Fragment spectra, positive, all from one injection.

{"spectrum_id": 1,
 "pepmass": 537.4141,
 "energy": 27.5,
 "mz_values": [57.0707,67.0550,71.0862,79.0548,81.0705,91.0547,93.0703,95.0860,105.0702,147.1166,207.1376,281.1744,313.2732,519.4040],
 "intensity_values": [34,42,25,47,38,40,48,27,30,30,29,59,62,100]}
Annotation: Tentative composition C32H57O6+.
Fragment ions: 57.0707 C4H9+ | 67.0550 C5H7+ | 71.0862 C5H11+ | 79.0548 C6H7+ | 81.0705 C6H9+ | 91.0547 C7H7+ | 93.0703 C7H9+ | 95.0860 C7H11+ | 105.0702 C8H9+ | 147.1166 C11H15+ | 207.1376 C13H19O2+ | 281.1744 C16H25O4+ | 313.2732 C19H37O3+ | 519.4040 C32H55O5+

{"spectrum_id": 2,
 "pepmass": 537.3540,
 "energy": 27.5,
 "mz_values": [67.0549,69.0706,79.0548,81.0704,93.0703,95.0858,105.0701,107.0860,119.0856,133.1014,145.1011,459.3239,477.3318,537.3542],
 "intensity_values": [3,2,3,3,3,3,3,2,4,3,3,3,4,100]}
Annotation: Tentative composition C32H50NaO5+.
Fragment ions: 67.0549 C5H7+ | 69.0706 C5H9+ | 79.0548 C6H7+ | 81.0704 C6H9+ | 93.0703 C7H9+ | 95.0858 C7H11+ | 105.0701 C8H9+ | 107.0860 C8H11+ | 119.0856 C9H11+ | 133.1014 C10H13+ | 145.1011 C11H13+ | 459.3239 C30H44NaO2+ | 537.3542 C32H50NaO5+ precursor

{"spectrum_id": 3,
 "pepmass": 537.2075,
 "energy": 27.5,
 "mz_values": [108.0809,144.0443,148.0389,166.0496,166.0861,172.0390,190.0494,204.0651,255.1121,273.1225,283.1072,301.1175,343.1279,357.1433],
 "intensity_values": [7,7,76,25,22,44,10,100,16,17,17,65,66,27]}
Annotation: Small ions: 108.0809 C7H10N+. Tentative formulas, best first: C25H33N2O11+ (96% of fragment height).

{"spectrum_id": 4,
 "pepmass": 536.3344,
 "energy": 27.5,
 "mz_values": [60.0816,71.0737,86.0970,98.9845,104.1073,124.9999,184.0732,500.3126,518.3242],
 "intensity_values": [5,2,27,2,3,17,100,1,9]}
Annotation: C26H51NO8P+; most likely C26H50NO8P as [M+H]+. No structure assigned.
Fragment ions: 60.0816 C3H10N+ | 86.0970 C5H12N+ | 124.9999 C2H6O4P+ | 184.0732 C5H15NO4P+ | 518.3242 C26H49NO7P+

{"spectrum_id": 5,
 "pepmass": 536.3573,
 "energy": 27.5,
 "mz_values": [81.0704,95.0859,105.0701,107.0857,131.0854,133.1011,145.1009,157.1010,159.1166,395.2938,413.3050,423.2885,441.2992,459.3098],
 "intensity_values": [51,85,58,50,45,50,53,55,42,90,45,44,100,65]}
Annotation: Tentative composition C30H50NO7+.
Fragment ions: 81.0704 C6H9+ | 95.0859 C7H11+ | 105.0701 C8H9+ | 107.0857 C8H11+ | 131.0854 C10H11+ | 133.1011 C10H13+ | 145.1009 C11H13+ | 157.1010 C12H13+ | 159.1166 C12H15+ | 395.2938 C27H39O2+ | 413.3050 C27H41O3+ | 423.2885 C28H39O3+ | 441.2992 C28H41O4+ | 459.3098 C28H43O5+

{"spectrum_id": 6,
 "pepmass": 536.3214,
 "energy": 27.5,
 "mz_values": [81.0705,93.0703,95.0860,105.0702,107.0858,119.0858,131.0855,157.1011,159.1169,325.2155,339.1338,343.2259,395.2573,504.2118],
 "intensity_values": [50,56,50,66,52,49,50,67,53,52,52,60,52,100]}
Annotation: C29H46NO8+; most likely C29H42O8 as [M+NH4]+. No structure assigned.
Fragment ions: 81.0705 C6H9+ | 93.0703 C7H9+ | 95.0860 C7H11+ | 105.0702 C8H9+ | 107.0858 C8H11+ | 119.0858 C9H11+ | 131.0855 C10H11+ | 157.1011 C12H13+ | 159.1169 C12H15+ | 325.2155 C22H29O2+ | 343.2259 C22H31O3+ | 395.2573 C26H35O3+

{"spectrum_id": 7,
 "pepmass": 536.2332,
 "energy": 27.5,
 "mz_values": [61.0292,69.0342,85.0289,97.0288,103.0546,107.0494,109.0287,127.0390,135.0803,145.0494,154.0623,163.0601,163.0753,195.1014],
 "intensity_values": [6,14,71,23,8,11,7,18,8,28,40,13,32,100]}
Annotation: Tentatively C=CCc1cc(OC)c(OC2OC(COC3OC(CO)C(O)C(O)C3O)C(O)C(O)C2O)c(OC)c1 or a related isomer (C23H34O13, [M+NH4]+).
Ranked candidates for C23H34O13 [M+NH4]+: C=CCc1cc(OC)c(OC2OC(COC3OC(CO)C(O)C(O)C3O)C(O)C(O)C2O)c(OC)c1: 0.23 | not listed: 0.77
Fragment ions: 61.0292 C2H5O2+ | 69.0342 C4H5O+ | 85.0289 C4H5O2+ | 97.0288 C5H5O2+ | 103.0546 C8H7+ | 107.0494 C7H7O+ | 109.0287 C6H5O2+ | 127.0390 C6H7O3+ | 135.0803 C9H11O+ | 145.0494 C6H9O4+ | 154.0623 C8H10O3+• | 163.0601 C6H11O5+ | 163.0753 C10H11O2+ | 195.1014 C11H15O3+

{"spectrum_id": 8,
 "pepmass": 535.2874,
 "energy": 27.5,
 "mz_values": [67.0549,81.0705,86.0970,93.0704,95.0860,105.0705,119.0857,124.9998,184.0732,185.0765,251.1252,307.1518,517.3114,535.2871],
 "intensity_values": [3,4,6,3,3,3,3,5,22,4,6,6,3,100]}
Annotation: Small ions: 119.0857 C9H11+, 105.0705 C8H9+, 95.0860 C7H11+, 93.0704 C7H9+, 86.0970 C5H12N+, 81.0705 C6H9+.
